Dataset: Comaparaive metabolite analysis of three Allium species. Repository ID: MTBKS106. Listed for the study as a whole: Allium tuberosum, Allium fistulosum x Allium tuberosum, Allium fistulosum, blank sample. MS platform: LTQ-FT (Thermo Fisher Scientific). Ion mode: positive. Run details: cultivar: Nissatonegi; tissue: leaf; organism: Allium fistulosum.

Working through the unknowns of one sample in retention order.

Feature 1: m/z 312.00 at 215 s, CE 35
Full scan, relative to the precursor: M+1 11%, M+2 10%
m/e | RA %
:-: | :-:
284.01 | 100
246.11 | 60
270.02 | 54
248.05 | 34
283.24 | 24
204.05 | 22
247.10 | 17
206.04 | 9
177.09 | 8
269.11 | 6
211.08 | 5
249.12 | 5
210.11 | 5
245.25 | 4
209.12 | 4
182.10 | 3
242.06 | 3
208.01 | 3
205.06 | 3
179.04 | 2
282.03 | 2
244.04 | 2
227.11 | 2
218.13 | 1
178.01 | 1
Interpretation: Likely inorganic or metal-containing ion. A better scan would help confirm this.

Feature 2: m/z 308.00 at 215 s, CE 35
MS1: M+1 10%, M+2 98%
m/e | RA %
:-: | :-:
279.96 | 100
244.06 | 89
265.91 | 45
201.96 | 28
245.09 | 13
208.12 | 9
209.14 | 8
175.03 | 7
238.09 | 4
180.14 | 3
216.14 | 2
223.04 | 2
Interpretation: Likely inorganic or metal-containing ion. A better scan would help confirm this.

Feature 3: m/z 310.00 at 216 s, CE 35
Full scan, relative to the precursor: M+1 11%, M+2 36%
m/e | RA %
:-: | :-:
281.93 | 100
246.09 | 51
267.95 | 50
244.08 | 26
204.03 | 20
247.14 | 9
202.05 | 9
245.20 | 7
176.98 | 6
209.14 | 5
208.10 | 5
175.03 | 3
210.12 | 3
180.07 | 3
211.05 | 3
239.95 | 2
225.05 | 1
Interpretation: Likely inorganic or metal-containing ion. A better scan would help confirm this.

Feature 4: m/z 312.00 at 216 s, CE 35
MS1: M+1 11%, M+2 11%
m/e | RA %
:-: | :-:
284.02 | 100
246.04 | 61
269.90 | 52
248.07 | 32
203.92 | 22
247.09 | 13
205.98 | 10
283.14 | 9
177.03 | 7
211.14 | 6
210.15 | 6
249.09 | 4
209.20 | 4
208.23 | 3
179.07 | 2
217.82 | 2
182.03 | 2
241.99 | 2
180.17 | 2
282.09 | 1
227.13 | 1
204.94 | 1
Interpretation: Likely inorganic or metal-containing ion. A better scan would help confirm this.

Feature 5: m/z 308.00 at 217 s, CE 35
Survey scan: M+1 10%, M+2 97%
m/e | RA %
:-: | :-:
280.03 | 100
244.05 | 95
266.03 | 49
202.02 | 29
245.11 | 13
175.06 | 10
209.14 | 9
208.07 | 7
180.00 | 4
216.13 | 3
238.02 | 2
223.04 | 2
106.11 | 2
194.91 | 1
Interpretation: Likely inorganic or metal-containing ion. A better scan would help confirm this.

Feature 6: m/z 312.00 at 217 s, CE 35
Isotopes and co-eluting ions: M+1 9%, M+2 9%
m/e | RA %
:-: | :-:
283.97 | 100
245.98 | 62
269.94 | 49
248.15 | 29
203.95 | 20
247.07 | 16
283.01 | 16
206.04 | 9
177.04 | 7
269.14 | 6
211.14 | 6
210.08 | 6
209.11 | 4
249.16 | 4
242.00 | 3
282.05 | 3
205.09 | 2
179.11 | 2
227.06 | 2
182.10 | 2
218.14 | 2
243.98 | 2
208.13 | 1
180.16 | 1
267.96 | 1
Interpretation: Likely inorganic or metal-containing ion. A better scan would help confirm this.

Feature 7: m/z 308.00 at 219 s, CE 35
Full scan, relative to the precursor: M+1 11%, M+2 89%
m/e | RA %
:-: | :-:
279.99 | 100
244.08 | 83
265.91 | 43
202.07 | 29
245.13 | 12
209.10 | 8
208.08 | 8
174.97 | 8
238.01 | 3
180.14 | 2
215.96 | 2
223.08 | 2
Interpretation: Likely inorganic or metal-containing ion. A better scan would help confirm this.

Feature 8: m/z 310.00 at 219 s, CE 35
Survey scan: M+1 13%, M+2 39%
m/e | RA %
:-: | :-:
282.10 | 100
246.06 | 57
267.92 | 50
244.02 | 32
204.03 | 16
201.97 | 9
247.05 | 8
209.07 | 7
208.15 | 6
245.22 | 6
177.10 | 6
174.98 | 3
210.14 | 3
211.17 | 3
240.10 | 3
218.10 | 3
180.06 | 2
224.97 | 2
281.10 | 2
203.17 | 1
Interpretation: Likely inorganic or metal-containing ion. A better scan would help confirm this.

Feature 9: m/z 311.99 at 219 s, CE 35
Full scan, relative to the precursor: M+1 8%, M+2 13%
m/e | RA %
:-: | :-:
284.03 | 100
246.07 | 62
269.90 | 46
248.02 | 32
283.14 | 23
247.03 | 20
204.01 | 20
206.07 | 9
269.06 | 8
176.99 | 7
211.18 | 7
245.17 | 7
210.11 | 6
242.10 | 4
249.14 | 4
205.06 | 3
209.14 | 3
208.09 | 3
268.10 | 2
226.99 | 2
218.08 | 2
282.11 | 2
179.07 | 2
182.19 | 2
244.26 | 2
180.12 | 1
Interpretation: Likely inorganic or metal-containing ion. A better scan would help confirm this.

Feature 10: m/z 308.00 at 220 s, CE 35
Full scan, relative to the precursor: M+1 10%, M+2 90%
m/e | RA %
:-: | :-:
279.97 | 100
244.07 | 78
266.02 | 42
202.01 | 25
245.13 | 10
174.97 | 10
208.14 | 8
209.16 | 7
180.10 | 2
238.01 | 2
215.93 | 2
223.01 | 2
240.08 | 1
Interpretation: Likely inorganic or metal-containing ion. A better scan would help confirm this.

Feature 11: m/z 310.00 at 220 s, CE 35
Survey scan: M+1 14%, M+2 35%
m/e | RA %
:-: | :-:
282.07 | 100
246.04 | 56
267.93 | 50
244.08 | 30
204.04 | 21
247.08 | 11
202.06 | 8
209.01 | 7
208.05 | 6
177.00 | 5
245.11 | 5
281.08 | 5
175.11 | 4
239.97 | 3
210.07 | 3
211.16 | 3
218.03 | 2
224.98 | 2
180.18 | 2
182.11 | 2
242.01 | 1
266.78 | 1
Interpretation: Likely inorganic or metal-containing ion. A better scan would help confirm this.

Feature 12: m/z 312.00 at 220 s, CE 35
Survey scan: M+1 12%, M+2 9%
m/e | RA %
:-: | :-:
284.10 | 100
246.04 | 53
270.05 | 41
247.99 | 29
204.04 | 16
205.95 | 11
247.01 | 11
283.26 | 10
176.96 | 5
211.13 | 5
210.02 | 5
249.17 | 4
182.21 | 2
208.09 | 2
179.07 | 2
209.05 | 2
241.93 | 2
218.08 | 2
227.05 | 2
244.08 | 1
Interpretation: Likely inorganic or metal-containing ion. A better scan would help confirm this.

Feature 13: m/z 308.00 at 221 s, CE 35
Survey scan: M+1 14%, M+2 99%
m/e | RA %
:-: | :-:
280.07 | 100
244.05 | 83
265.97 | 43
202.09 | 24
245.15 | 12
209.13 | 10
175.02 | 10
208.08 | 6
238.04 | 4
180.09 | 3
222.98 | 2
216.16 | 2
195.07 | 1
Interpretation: Likely inorganic or metal-containing ion. A better scan would help confirm this.

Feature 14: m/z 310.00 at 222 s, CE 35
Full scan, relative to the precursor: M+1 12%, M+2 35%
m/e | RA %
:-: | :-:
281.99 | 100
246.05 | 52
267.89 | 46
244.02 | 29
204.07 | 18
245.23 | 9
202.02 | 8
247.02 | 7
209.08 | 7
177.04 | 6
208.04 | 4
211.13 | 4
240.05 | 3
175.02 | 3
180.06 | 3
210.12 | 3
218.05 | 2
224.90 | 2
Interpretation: Likely inorganic or metal-containing ion. A better scan would help confirm this.

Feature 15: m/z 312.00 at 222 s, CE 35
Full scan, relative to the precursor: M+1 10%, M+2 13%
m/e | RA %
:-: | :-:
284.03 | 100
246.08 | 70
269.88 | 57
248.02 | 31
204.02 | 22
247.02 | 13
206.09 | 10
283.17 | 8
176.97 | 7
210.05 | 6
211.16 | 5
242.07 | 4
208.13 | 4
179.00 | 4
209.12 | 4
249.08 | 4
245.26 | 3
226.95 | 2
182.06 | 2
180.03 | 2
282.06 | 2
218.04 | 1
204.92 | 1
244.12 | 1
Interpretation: Likely inorganic or metal-containing ion. A better scan would help confirm this.

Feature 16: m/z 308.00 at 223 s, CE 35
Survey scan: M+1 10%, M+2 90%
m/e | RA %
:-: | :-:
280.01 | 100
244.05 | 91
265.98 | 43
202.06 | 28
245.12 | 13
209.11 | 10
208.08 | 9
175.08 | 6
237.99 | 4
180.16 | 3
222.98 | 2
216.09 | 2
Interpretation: Likely inorganic or metal-containing ion. A better scan would help confirm this.
